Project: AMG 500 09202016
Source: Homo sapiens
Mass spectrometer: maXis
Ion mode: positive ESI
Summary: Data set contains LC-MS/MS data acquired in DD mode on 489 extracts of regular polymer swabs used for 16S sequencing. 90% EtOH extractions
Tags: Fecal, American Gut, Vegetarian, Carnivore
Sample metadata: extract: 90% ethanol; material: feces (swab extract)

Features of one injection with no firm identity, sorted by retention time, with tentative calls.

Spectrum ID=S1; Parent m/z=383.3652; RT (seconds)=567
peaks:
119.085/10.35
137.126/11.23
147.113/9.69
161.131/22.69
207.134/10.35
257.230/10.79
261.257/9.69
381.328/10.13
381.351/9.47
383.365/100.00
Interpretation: Best ion formula, uncertain: C28H47+.

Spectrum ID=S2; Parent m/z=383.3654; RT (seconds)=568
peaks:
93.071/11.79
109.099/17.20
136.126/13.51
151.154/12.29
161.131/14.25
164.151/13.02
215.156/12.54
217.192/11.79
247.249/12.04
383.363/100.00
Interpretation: Composition C28H47+; not identified further. A better scan would help confirm this.

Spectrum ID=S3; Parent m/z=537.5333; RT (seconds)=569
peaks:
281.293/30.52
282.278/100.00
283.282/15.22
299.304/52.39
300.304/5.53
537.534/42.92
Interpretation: Tentatively N-[2-(hexadecanoylamino)ethyl]hexadecanamide, CCCCCCCCCCCCCCCC(=O)NCCNC(=O)CCCCCCCCCCCCCCC or a related isomer (C34H68N2O2, [M+H]+).
Possible structures for C34H68N2O2 [M+H]+ (probability): N-[2-(hexadecanoylamino)ethyl]hexadecanamide, CCCCCCCCCCCCCCCC(=O)NCCNC(=O)CCCCCCCCCCCCCCC, p=68%; not listed, p=32%
Assigned peaks: 281.293 C18H37N2+; 282.278 C18H36NO+; 299.304 C18H39N2O+; 537.534 C34H69N2O2+ (precursor)

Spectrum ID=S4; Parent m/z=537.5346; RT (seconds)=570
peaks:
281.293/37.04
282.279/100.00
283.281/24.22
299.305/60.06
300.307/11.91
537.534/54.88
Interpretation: Tentatively N-[2-(hexadecanoylamino)ethyl]hexadecanamide, CCCCCCCCCCCCCCCC(=O)NCCNC(=O)CCCCCCCCCCCCCCC or a related isomer (C34H68N2O2, [M+H]+).
Possible structures for C34H68N2O2 [M+H]+ (probability): N-[2-(hexadecanoylamino)ethyl]hexadecanamide, CCCCCCCCCCCCCCCC(=O)NCCNC(=O)CCCCCCCCCCCCCCC, p=68%; not listed, p=32%
Assigned peaks: 281.293 C18H37N2+; 282.279 C18H36NO+; 299.305 C18H39N2O+; 537.534 C34H69N2O2+ (precursor)

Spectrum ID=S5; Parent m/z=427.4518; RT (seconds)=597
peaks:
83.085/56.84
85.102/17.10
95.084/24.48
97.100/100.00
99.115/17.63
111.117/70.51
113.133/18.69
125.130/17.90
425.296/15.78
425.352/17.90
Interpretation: Ranked ion formulas (unconfirmed): C28H59O2+ 0.51. If right, neutral C28H58O2, [M+H]+. Assuming C28H59O2+: assigned ions: 111.117 C8H15+, 99.115 C7H15+, 97.100 C7H13+, 95.084 C7H11+, 83.085 C6H11+. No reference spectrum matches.

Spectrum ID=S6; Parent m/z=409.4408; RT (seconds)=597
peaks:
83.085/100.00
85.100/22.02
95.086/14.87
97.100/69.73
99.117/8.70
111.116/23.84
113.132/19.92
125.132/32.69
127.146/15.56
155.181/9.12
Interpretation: C28H57O+; most likely C28H56O as [M+H]+. No structure assigned.
Assigned peaks: 83.085 C6H11+; 85.100 C6H13+; 95.086 C7H11+; 97.100 C7H13+; 99.117 C7H15+; 111.116 C8H15+; 113.132 C8H17+; 125.132 C9H17+; 127.146 C9H19+

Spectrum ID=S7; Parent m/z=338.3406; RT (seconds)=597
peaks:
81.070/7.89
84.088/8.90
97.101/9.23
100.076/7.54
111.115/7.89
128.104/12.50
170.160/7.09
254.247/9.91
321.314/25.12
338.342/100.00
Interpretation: Fragments with one fitting formula: 111.115 C8H15+, 100.076 C5H10NO+, 97.101 C7H13+, 81.070 C6H9+. No formula scored well. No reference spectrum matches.

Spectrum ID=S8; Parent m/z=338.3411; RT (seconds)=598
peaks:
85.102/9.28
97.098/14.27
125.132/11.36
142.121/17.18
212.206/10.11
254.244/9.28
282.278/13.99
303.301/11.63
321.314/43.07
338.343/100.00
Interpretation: Losses from the precursor: NH3 to 321.314, C4H8 to 282.278. Fragments with one fitting formula: 125.132 C9H17+. No formula scored well. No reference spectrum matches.

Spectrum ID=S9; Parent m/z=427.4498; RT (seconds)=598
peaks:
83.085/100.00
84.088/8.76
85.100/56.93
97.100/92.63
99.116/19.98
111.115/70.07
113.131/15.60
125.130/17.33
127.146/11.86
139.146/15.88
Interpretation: Best ion formula, uncertain: C28H59O2+.
Possible structures for C28H58O2 [M+H]+ (probability): 1,28-Octacosanediol, OCCCCCCCCCCCCCCCCCCCCCCCCCCCCO, p=15%; not listed, p=85%
Assigned peaks: 83.085 C6H11+; 85.100 C6H13+; 97.100 C7H13+; 99.116 C7H15+; 111.115 C8H15+; 113.131 C8H17+; 127.146 C9H19+

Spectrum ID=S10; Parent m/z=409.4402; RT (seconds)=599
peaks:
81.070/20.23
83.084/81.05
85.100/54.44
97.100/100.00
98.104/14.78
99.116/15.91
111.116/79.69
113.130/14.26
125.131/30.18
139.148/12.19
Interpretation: C28H57O+; most likely C28H56O as [M+H]+. No structure assigned.
Assigned peaks: 81.070 C6H9+; 83.084 C6H11+; 85.100 C6H13+; 97.100 C7H13+; 99.116 C7H15+; 111.116 C8H15+; 125.131 C9H17+; 139.148 C10H19+

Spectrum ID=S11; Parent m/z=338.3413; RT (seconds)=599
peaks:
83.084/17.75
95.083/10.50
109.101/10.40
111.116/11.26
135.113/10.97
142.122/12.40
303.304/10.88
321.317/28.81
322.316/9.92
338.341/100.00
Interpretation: Composition C22H44NO+; not identified further.

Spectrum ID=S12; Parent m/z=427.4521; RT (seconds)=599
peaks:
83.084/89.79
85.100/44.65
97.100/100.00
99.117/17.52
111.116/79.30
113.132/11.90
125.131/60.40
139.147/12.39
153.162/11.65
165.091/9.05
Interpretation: Best ion formula, uncertain: C28H59O2+.
Possible structures for C28H58O2 [M+H]+ (probability): 1,28-Octacosanediol, OCCCCCCCCCCCCCCCCCCCCCCCCCCCCO, p=15%; not listed, p=85%
Assigned peaks: 83.084 C6H11+; 85.100 C6H13+; 97.100 C7H13+; 99.117 C7H15+; 111.116 C8H15+; 113.132 C8H17+; 125.131 C9H17+; 139.147 C10H19+; 153.162 C11H21+

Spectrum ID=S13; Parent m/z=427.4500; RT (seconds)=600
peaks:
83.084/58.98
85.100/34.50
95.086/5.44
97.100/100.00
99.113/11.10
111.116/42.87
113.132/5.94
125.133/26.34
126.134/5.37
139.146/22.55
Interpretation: Best ion formula, uncertain: C28H59O2+.
Possible structures for C28H58O2 [M+H]+ (probability): 1,28-Octacosanediol, OCCCCCCCCCCCCCCCCCCCCCCCCCCCCO, p=15%; not listed, p=85%
Assigned peaks: 83.084 C6H11+; 85.100 C6H13+; 97.100 C7H13+; 111.116 C8H15+; 113.132 C8H17+

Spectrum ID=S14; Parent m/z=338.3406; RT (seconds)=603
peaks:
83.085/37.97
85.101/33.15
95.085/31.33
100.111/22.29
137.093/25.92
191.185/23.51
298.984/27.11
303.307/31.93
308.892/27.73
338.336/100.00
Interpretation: Best ion formula, uncertain: C22H44NO+.

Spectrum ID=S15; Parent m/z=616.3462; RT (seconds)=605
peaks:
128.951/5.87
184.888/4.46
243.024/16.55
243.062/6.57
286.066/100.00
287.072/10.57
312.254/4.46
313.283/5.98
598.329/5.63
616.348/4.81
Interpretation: C27H55NO12P+; most likely C27H54NO12P as [M+H]+. No structure assigned. A better scan would help confirm this.
Assigned peaks: 243.024 C6H12O8P+; 286.066 C8H17NO8P+; 598.329 C27H53NO11P+; 616.348 C27H55NO12P+ (precursor)

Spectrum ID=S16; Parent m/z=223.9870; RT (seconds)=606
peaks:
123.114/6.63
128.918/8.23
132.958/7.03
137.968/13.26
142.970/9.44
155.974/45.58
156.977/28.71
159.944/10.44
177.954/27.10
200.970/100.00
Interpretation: Reads as inorganic or metal-containing ion.

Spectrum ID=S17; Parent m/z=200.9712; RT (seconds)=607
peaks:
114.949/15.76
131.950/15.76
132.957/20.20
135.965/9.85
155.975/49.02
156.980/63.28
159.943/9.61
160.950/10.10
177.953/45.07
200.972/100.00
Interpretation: Reads as inorganic or metal-containing ion.

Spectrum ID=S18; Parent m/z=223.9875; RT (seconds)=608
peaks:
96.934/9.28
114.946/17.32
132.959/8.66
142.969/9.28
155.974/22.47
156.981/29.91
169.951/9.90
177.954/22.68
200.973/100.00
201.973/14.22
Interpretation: Reads as inorganic or metal-containing ion. A better scan would help confirm this.

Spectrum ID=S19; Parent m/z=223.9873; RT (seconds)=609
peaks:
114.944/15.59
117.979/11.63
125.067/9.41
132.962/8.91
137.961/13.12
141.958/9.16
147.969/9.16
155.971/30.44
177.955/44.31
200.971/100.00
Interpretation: Reads as inorganic or metal-containing ion.

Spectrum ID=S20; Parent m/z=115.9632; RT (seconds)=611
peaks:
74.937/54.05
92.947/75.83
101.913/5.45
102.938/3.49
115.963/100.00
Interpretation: Reads as inorganic or metal-containing ion.

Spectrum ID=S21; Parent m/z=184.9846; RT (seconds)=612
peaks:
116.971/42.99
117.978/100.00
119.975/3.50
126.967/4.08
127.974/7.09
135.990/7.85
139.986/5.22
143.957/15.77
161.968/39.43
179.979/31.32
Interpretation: Reads as inorganic or metal-containing ion.

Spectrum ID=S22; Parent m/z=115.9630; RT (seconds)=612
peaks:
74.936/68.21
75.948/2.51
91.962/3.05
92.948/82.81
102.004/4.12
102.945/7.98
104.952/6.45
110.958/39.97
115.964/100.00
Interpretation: Reads as inorganic or metal-containing ion.

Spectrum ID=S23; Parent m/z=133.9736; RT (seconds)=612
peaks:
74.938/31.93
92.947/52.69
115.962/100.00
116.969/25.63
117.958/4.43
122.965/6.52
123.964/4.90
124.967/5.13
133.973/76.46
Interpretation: Reads as inorganic or metal-containing ion.

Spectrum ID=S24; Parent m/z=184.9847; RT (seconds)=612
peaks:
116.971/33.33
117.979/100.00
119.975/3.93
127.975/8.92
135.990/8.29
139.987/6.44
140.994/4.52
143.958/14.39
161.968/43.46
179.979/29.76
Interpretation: Reads as inorganic or metal-containing ion.

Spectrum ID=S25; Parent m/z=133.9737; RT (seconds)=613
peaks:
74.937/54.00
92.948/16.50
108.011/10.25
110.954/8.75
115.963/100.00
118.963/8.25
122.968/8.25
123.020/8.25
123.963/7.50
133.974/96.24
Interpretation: Reads as inorganic or metal-containing ion.

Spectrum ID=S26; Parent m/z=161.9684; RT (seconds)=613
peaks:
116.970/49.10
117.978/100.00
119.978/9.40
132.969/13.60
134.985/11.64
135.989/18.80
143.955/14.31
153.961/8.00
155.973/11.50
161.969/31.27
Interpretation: Reads as inorganic or metal-containing ion.

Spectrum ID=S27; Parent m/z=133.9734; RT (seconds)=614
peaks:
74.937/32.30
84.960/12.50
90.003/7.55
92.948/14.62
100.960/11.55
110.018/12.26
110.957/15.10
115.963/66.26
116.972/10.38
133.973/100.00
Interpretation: Reads as inorganic or metal-containing ion.

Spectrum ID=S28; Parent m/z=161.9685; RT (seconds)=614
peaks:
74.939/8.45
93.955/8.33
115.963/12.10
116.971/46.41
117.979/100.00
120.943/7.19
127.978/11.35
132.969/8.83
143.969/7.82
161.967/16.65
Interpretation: Reads as inorganic or metal-containing ion.

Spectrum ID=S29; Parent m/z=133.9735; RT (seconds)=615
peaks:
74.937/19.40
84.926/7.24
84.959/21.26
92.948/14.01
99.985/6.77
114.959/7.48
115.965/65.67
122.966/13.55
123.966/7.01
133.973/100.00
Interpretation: Reads as inorganic or metal-containing ion.

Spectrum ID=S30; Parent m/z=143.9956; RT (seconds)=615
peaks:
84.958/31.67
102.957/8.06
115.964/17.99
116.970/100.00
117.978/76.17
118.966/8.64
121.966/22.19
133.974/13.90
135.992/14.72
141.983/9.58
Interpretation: Reads as inorganic or metal-containing ion.
